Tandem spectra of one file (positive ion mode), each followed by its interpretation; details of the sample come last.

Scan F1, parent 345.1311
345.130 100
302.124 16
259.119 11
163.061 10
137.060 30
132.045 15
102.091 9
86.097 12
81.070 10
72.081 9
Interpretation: Mass differences fit HNCO to 302.124. Small ions: 163.061 C6H11O5+, 102.091 C5H12NO+, 86.097 C5H12N+, 81.070 C6H9+, 72.081 C4H10N+. Formula: undetermined. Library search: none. tR 7.8 min.

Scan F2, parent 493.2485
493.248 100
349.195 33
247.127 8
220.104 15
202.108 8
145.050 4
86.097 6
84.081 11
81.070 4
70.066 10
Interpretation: Small ions: 145.050 C6H9O4+, 86.097 C5H12N+, 84.081 C5H10N+, 81.070 C6H9+, 70.066 C4H8N+. Candidate ion formulas, none certain: C24H37N4O5S+ (97% of fragment height). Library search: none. tR 7.9 min.

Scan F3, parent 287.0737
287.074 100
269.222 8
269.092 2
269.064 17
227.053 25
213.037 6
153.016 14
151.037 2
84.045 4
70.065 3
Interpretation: Mass differences fit H2O to 269.064, C2H4O2 to 227.053. Small ions: 84.045 C4H6NO+, 70.065 C4H8N+. Formula: undetermined. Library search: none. tR 7.9 min.

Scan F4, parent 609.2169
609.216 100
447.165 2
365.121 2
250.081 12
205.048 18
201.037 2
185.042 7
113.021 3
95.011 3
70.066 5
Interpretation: Mass differences fit C6H10O5 to 447.165. Small ions: 70.066 C4H8N+. Formula: undetermined. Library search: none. tR 8.0 min.

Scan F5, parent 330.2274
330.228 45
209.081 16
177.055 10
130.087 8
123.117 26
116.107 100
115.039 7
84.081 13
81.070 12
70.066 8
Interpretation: Likely formula C17H31NO5 ([M+H]+, ion C17H32NO5+). Likely class: Fatty Acyls. This scan alone may not settle the call. Confidence 0.87. tR 8.0 min.
Possible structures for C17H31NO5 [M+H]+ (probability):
COCCN1C(C)(C)CC(OC(=O)CCCC(=O)O)CC1(C)C (in silico): 7%
COCCN1C(C)(C)CC(OC(=O)CCC(=O)OC)CC1(C)C (in silico): 5%
other: 88%
Assigned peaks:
70.066 = C4H8N+
81.070 = C6H9+
84.081 = C5H10N+
115.039 = C5H7O3+
116.107 = C6H14NO+
123.117 = C9H15+
130.087 = C6H12NO2+
177.055 = C10H9O3+
330.228 = precursor

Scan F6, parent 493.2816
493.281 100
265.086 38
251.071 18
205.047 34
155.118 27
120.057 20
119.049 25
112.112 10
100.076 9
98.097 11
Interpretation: Tentatively O=C1C2c3cc(ccc3OC2c2ccc(O)cc2)C2CC(O)=NCCCN1CCCCNCCCN2 or a related isomer (C28H36N4O4, [M+H]+). Likely class: 2-arylbenzofuran flavonoids. Confidence 0.52. tR 8.0 min.
Possible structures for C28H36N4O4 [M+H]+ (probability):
O=C1C2c3cc(ccc3OC2c2ccc(O)cc2)C2CC(O)=NCCCN1CCCCNCCCN2: 37%
O=C1CC2NCCCCNCCCN(CCCN1)C(=O)C1c3cc2ccc3OC1c1ccc(O)cc1: 8%
O=C1CC2NCCCNCCCCN(CCCN1)C(=O)C=Cc1ccc(O)c(c1)Oc1ccc2cc1: 8%
O=C1CC2NCCCNCCCCN(CCCN1)C(=O)C1c3c(cccc32)OC1c1ccc(O)cc1: 6%
other: 41%
Assigned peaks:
98.097 = C6H12N+
100.076 = C5H10NO+
112.112 = C7H14N+
119.049 = C8H7O+
120.057 = C8H8O+•
155.118 = C8H15N2O+
251.071 = C16H11O3+
265.086 = C17H13O3+
493.281 = precursor

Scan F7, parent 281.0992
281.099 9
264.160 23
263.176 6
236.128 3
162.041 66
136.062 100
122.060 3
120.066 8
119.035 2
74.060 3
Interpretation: Tentatively 3-hydroxy-2-(7H-purin-6-ylcarbamoylamino)butanoic acid, CC(O)C(NC(=O)Nc1ncnc2nc[nH]c12)C(=O)O (C10H12N6O4, [M+H]+). Confidence 0.65. tR 8.0 min.
Possible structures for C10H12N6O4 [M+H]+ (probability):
3-hydroxy-2-(7H-purin-6-ylcarbamoylamino)butanoic acid, CC(O)C(NC(=O)Nc1ncnc2nc[nH]c12)C(=O)O: 65%
other: 35%
Assigned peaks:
120.066 = C4H10NO3+
136.062 = C5H6N5+
162.041 = C6H4N5O+
281.099 = precursor

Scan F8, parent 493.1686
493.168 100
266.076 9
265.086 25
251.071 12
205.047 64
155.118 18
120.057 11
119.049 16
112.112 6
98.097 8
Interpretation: Small ions: 155.118 C8H15N2O+, 112.112 C7H14N+, 98.097 C6H12N+. Formula: undetermined. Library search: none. tR 8.0 min.

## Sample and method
Study organism: Solanum lycopersicum
MS platform: Q Exactive
Study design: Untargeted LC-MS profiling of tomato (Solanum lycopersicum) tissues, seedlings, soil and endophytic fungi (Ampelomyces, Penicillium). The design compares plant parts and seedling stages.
Material: soil
Extract: methanol-water (1:1)
Method: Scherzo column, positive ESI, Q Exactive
Project: Tomato Endophyte Positive Mode
